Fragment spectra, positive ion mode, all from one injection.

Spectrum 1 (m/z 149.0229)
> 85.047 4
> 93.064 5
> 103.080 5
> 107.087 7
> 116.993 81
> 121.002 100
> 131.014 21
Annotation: Best ion formula, uncertain: C8H5O3+. This scan alone may not settle the call. Some main peaks are unassigned, so the spectrum may be mixed. RT = 1.4 min

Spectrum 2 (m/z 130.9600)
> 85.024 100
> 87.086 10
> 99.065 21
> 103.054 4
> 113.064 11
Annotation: Reads as inorganic or metal-containing ion. This scan alone may not settle the call. Estimated probability 0.78. RT = 1.5 min

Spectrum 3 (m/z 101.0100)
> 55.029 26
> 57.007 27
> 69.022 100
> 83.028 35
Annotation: Reads as inorganic or metal-containing ion. This scan alone may not settle the call. Estimated probability 0.69. RT = 1.5 min

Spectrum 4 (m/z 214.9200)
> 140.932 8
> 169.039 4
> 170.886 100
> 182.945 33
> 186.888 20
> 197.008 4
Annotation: Reads as inorganic or metal-containing ion. This scan alone may not settle the call. Estimated probability 0.78. RT = 1.5 min

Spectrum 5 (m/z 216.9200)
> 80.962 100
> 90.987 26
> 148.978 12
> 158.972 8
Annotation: Reads as inorganic or metal-containing ion. Estimated probability 0.80. RT = 1.8 min

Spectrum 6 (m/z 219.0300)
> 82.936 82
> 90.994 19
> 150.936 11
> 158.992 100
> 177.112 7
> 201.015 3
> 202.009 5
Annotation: Reads as inorganic or metal-containing ion. This scan alone may not settle the call. Estimated probability 0.78. RT = 1.8 min

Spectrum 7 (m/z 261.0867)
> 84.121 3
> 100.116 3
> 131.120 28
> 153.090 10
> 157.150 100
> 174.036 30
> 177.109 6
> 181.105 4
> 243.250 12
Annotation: The ion is C8H18N2NaO4S+. This scan alone may not settle the call. Some main peaks are unassigned, so the spectrum may be mixed. RT = 1.8 min

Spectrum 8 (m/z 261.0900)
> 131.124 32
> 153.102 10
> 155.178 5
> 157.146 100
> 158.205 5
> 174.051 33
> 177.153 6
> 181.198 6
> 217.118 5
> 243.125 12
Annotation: Best ion formula, uncertain: C8H18N2NaO4S+. This scan alone may not settle the call. Some main peaks are unassigned, so the spectrum may be mixed. RT = 1.9 min

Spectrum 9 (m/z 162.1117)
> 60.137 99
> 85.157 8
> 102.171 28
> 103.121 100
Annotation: Best ion formula, uncertain: C7H16NO3+. This scan alone may not settle the call. Some main peaks are unassigned, so the spectrum may be mixed. RT = 1.9 min

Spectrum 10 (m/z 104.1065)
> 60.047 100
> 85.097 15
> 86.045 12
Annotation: Best ion formula, uncertain: C5H14NO+. This scan alone may not settle the call. Some main peaks are unassigned, so the spectrum may be mixed. RT = 1.9 min

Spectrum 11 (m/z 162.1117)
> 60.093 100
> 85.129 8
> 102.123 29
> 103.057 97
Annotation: Best ion formula, uncertain: C7H16NO3+. This scan alone may not settle the call. Some main peaks are unassigned, so the spectrum may be mixed. RT = 1.9 min

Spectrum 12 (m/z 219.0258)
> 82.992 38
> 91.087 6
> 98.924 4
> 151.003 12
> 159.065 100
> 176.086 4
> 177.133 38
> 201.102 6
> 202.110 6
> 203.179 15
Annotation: Reads as inorganic or metal-containing ion. This scan alone may not settle the call. Estimated probability 0.77. RT = 1.9 min

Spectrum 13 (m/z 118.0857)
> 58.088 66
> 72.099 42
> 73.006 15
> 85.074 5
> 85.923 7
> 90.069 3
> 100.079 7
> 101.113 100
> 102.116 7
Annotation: Best ion formula, uncertain: C5H12NO2+. Some main peaks are unassigned, so the spectrum may be mixed. RT = 1.9 min

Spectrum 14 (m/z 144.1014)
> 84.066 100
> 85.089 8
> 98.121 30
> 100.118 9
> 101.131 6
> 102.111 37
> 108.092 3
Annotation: Best ion formula, uncertain: C7H14NO2+. This scan alone may not settle the call. Some main peaks are unassigned, so the spectrum may be mixed. RT = 2.0 min

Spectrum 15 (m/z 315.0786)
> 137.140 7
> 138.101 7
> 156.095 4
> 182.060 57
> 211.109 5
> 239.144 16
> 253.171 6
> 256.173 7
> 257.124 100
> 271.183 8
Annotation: Best ion formula, uncertain: C10H16N2NaO8+. This scan alone may not settle the call. Some main peaks are unassigned, so the spectrum may be mixed. RT = 2.1 min

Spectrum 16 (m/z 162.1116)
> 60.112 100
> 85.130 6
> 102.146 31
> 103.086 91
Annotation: Best ion formula, uncertain: C7H16NO3+. This scan alone may not settle the call. Some main peaks are unassigned, so the spectrum may be mixed. RT = 2.1 min

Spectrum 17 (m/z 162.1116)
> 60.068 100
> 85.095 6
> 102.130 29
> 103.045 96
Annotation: Best ion formula, uncertain: C7H16NO3+. This scan alone may not settle the call. Some main peaks are unassigned, so the spectrum may be mixed. RT = 2.2 min

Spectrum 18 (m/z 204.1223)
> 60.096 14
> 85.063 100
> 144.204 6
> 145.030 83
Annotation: Best ion formula, uncertain: C9H18NO4+. This scan alone may not settle the call. Some main peaks are unassigned, so the spectrum may be mixed. RT = 2.2 min

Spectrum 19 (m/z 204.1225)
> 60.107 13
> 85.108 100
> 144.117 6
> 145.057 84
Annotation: The ion is C9H18NO4+. This scan alone may not settle the call. Some main peaks are unassigned, so the spectrum may be mixed. RT = 2.3 min

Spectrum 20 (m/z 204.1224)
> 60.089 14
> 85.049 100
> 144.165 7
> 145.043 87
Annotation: The ion is C9H18NO4+. This scan alone may not settle the call. Some main peaks are unassigned, so the spectrum may be mixed. RT = 2.3 min

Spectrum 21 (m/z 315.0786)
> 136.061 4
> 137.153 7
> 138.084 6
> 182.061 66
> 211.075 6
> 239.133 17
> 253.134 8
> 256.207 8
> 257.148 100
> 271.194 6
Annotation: Best ion formula, uncertain: C10H16N2NaO8+. This scan alone may not settle the call. Some main peaks are unassigned, so the spectrum may be mixed. RT = 2.7 min

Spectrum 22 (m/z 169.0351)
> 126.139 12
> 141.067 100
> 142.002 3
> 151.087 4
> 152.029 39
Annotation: Best ion formula, uncertain: C5H5N4O3+. This scan alone may not settle the call. Some main peaks are unassigned, so the spectrum may be mixed. RT = 3.1 min

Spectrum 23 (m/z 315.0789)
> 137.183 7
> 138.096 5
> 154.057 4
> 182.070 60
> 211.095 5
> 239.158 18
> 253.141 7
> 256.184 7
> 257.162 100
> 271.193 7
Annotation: Best ion formula, uncertain: C10H16N2NaO8+. This scan alone may not settle the call. Some main peaks are unassigned, so the spectrum may be mixed. RT = 3.2 min

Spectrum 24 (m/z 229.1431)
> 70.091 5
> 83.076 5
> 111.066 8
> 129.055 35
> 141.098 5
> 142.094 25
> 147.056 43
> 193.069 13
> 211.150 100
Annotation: The ion is C12H21O4+. This scan alone may not settle the call. Some main peaks are unassigned, so the spectrum may be mixed. RT = 3.6 min

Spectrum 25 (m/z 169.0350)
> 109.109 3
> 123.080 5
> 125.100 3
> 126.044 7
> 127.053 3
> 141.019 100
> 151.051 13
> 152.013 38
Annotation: Best ion formula, uncertain: C5H5N4O3+. This scan alone may not settle the call. Some main peaks are unassigned, so the spectrum may be mixed. RT = 3.6 min

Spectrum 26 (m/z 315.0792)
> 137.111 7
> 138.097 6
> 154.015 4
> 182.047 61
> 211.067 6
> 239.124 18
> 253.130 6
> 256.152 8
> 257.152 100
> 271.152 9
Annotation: Best ion formula, uncertain: C10H16N2NaO8+. This scan alone may not settle the call. Some main peaks are unassigned, so the spectrum may be mixed. RT = 4.0 min

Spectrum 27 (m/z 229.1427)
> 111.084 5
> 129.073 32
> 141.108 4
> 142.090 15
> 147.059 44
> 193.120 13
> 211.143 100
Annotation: Best ion formula, uncertain: C12H21O4+. This scan alone may not settle the call. Some main peaks are unassigned, so the spectrum may be mixed. RT = 4.4 min

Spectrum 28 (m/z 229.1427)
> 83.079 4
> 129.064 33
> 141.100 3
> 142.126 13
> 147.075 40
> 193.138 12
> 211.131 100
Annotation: Likely formula C12H20O4 ([M+H]+, ion C12H21O4+). Estimated probability 0.72. RT = 4.8 min.
Peak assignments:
  211.131 = C12H19O3+

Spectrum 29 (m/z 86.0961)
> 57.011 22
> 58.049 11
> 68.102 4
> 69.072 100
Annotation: The ion is C5H12N+. This scan alone may not settle the call. RT = 4.9 min

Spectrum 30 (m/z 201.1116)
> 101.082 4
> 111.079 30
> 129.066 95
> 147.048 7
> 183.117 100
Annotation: Best ion formula, uncertain: C10H17O4+. This scan alone may not settle the call. Some main peaks are unassigned, so the spectrum may be mixed. RT = 4.9 min

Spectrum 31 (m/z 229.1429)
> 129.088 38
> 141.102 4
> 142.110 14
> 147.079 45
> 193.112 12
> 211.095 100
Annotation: Best ion formula, uncertain: C12H21O4+. This scan alone may not settle the call. Some main peaks are unassigned, so the spectrum may be mixed. RT = 5.3 min

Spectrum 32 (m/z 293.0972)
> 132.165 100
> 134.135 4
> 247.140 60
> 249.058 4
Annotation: Best ion formula, uncertain: C10H17N2O8+. This ion alone may not settle the call. Some main peaks are unassigned, so the spectrum may be mixed. RT = 5.3 min

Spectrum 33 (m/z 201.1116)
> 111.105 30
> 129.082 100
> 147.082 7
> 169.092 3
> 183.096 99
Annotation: Best ion formula, uncertain: C10H17O4+. This scan alone may not settle the call. Some main peaks are unassigned, so the spectrum may be mixed. RT = 5.4 min

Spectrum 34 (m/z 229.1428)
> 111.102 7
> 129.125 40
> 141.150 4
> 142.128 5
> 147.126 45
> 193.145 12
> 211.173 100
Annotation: Best ion formula, uncertain: C12H21O4+. This scan alone may not settle the call. Some main peaks are unassigned, so the spectrum may be mixed. RT = 6.2 min

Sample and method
Species: Homo sapiens
Acquired on: LTQ Orbitrap Velos (Thermo Scientific)
Run details: material: maternal plasma
Project: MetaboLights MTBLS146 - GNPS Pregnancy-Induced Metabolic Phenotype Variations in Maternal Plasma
